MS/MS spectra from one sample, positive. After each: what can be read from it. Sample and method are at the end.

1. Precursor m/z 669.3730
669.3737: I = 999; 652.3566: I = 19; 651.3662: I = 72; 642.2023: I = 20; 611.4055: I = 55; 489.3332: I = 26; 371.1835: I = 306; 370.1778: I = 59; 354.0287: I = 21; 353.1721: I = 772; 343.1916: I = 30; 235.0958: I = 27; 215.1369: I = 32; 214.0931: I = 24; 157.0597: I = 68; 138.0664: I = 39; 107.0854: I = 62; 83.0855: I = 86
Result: Candidate ion formulas, none certain: C38H49N6O5+ 0.10. Low-mass fragments fit 138.0664 C6H8N3O+, 107.0854 C8H11+, 83.0855 C6H11+. RT 13.3 min.

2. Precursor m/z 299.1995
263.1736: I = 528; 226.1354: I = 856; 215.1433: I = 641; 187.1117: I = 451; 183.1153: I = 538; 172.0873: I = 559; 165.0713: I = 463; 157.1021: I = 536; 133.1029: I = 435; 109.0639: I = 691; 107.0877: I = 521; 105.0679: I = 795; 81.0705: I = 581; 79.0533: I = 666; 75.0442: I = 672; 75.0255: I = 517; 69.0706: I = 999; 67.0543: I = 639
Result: Best ion formula, uncertain: C20H27O2+. RT 13.3 min.

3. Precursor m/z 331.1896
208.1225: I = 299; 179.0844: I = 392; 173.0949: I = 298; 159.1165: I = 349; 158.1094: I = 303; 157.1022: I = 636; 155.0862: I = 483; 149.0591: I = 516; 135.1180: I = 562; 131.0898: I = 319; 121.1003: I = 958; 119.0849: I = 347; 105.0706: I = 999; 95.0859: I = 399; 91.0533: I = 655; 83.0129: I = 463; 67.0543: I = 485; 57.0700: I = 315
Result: C20H27O4+; most likely C20H26O4 as [M+H]+. No structure assigned. Confidence 0.76. RT 13.3 min.

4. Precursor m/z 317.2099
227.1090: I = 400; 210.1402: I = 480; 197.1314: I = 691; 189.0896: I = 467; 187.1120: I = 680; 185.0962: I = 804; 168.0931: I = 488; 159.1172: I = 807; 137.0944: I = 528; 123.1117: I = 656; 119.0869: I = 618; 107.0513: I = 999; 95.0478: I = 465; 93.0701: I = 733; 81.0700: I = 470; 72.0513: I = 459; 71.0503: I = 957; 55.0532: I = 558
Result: C20H29O3+; most likely C20H28O3 as [M+H]+. No structure assigned. RT 13.3 min.

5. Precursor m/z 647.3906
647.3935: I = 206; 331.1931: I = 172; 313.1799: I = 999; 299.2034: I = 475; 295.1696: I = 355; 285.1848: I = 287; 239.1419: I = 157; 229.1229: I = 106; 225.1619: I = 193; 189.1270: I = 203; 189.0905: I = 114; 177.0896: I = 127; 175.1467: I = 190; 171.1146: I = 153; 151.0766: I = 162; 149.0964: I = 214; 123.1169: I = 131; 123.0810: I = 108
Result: Low-mass fragments fit 149.0964 C10H13O+, 123.1169 C9H15+, 123.0810 C8H11O+. RT 13.4 min.

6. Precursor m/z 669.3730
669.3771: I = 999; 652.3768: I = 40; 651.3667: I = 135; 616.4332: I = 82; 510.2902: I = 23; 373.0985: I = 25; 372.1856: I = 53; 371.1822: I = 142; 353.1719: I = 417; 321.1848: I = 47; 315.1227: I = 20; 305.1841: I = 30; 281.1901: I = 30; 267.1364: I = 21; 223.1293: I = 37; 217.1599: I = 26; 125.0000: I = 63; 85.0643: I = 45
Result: Best ion formula, uncertain: C40H54NaO7+. Confidence 0.64. RT 13.4 min.

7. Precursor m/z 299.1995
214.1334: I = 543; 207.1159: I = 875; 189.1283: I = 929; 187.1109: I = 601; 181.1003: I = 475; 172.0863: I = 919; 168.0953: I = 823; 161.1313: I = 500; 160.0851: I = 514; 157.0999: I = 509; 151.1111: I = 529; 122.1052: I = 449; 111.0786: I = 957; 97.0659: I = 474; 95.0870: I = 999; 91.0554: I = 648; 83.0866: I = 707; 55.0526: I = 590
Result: Best ion formula, uncertain: C20H27O2+. RT 13.4 min.

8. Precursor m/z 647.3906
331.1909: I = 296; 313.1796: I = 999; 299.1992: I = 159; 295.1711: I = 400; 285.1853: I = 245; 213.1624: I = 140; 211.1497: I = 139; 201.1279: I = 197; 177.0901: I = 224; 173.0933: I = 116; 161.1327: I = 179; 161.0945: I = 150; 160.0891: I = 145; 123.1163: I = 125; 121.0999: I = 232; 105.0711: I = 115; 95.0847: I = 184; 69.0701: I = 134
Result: Low-mass fragments fit 161.1327 C12H17+, 123.1163 C9H15+, 69.0701 C5H9+. RT 13.4 min.

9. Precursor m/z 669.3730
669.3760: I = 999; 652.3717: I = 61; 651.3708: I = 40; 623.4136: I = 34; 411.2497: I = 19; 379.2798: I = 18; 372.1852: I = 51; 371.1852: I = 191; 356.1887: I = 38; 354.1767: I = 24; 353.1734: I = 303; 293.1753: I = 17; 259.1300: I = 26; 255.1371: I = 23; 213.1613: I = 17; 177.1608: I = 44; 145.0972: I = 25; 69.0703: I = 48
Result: Best ion formula, uncertain: C40H54NaO7+. Confidence 0.54. RT 13.4 min.

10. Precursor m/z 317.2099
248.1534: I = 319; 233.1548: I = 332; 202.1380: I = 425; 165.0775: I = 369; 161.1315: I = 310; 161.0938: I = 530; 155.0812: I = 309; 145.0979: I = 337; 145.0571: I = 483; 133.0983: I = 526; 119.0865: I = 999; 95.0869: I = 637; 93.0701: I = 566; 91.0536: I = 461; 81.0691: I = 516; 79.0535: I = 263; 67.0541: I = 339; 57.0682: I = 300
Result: Ion formula C20H29O3+; adduct and structure open. RT 13.4 min.

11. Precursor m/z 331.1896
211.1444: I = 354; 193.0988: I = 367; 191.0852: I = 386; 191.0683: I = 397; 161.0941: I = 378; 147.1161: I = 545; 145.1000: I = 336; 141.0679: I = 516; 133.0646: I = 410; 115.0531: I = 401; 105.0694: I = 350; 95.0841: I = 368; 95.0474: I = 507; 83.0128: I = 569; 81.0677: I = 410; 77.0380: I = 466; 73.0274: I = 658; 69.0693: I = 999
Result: C20H27O4+; most likely C20H26O4 as [M+H]+. No structure assigned. RT 13.4 min.

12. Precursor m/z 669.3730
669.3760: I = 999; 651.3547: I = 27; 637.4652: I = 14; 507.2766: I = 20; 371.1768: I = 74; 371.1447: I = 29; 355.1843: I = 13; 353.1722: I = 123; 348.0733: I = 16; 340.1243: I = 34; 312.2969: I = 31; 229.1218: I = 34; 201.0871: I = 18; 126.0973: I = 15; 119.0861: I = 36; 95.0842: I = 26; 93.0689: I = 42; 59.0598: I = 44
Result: Low-mass fragments fit 119.0861 C9H11+, 59.0598 C2H7N2+. RT 13.4 min.

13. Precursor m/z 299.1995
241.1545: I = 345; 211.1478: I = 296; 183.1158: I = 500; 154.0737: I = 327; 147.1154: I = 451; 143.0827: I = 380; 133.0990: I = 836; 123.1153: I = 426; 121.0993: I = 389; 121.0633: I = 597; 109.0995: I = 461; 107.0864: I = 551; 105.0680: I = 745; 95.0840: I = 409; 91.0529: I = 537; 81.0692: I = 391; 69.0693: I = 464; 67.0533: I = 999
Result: Ion formula C20H27O2+; adduct and structure open. Much of the strong signal is not assigned to this ion. RT 13.4 min.

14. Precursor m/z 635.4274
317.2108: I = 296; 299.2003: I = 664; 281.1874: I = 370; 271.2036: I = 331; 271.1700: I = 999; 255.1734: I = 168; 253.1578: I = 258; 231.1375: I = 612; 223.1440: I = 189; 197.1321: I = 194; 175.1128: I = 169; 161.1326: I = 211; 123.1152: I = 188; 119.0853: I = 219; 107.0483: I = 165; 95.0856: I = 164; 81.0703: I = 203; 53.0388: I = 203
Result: Best ion formula, uncertain: C40H59O6+. Confidence 0.68. RT 13.4 min.

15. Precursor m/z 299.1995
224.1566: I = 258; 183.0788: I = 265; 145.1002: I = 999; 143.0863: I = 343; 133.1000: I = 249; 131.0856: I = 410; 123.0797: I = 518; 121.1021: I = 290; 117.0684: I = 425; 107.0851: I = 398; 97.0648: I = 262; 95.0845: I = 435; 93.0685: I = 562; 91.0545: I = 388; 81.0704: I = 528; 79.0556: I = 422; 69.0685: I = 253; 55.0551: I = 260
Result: Ion formula C20H27O2+; adduct and structure open. RT 13.4 min.

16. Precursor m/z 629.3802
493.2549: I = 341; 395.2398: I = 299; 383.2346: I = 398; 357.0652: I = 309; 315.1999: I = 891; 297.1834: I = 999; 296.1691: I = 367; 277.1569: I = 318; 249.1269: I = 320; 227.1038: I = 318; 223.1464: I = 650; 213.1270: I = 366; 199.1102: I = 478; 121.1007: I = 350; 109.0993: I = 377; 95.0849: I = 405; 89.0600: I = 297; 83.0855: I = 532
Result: Best ion formula, uncertain: C40H53O6+. A better scan would help confirm this. RT 13.4 min.

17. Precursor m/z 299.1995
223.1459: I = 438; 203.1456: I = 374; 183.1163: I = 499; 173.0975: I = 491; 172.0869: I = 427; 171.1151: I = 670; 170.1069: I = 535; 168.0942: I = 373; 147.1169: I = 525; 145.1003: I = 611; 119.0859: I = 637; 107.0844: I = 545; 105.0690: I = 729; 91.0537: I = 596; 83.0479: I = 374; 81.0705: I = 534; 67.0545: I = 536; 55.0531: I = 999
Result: Best ion formula, uncertain: C20H27O2+. RT 13.5 min.

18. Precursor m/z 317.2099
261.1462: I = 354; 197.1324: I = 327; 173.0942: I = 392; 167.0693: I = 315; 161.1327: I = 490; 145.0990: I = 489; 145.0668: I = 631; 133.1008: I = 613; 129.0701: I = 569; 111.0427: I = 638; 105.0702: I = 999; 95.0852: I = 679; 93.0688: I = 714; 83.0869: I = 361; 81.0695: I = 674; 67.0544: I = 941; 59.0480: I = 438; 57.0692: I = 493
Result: Ion formula C20H29O3+; adduct and structure open. RT 13.5 min.

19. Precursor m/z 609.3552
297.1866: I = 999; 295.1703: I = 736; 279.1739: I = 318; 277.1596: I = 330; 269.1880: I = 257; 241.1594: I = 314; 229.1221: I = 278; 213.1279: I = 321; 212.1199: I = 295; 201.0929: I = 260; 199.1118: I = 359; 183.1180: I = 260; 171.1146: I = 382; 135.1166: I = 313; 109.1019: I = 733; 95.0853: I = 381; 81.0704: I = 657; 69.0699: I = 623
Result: Best ion formula, uncertain: C40H49O5+. Another ion of the same compound would help confirm this. Confidence 0.55. RT 13.5 min.

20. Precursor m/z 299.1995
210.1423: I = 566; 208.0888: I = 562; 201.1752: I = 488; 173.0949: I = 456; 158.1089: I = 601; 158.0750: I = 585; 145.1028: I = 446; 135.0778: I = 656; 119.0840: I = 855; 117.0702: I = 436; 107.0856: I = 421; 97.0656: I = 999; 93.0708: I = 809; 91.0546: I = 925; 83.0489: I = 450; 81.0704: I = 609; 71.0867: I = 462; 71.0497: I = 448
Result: Ion formula C20H27O2+; adduct and structure open. RT 13.5 min.

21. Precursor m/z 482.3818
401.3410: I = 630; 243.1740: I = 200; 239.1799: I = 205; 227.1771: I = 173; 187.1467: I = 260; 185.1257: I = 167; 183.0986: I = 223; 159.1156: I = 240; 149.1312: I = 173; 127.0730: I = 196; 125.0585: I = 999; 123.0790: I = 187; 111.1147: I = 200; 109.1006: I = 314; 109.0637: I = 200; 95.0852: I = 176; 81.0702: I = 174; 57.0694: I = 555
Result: Low-mass fragments fit 109.1006 C8H13+, 95.0852 C7H11+, 57.0694 C4H9+. RT 13.5 min.

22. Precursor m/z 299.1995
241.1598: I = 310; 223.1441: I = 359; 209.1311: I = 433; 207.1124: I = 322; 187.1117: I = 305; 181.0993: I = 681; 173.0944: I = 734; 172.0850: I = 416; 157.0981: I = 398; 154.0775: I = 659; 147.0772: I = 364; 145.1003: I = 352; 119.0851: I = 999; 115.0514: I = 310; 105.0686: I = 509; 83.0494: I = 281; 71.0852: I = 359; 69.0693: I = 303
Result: Ion formula C20H27O2+; adduct and structure open. RT 13.5 min.

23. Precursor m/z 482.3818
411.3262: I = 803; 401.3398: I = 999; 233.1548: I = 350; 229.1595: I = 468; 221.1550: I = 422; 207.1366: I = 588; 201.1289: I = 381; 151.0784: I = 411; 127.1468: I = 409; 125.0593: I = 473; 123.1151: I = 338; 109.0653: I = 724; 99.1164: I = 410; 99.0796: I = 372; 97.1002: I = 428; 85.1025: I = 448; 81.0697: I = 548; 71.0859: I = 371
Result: Candidate ion formulas, none certain: C28H52NO5+ 0.63. Low-mass fragments fit 109.0653 C7H9O+, 99.1164 C7H15+, 81.0697 C6H9+. RT 13.5 min.

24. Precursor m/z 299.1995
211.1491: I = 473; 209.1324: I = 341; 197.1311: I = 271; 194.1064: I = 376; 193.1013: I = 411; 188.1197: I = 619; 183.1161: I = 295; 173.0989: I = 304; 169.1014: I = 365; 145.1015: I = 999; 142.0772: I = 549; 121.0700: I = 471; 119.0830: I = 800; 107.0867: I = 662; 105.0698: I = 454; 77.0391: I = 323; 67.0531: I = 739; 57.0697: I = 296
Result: Ion formula C20H27O2+; adduct and structure open. RT 13.5 min.

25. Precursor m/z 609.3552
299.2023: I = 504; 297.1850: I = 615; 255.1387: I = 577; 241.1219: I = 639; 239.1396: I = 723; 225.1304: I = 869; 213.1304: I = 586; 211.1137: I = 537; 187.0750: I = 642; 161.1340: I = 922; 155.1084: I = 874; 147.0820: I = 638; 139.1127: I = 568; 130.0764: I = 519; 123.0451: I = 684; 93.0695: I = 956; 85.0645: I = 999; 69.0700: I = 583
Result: Low-mass fragments fit 93.0695 C7H9+, 69.0700 C5H9+. RT 13.5 min.

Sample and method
Organism or sample type: Sandwithia guyanensis
MS platform: 6520 Quadrupole Time-of-Flight LC/MS
Preparation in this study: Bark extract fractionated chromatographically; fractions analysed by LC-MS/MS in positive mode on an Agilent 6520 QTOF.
Run details: material: bark; fraction: F9
Title: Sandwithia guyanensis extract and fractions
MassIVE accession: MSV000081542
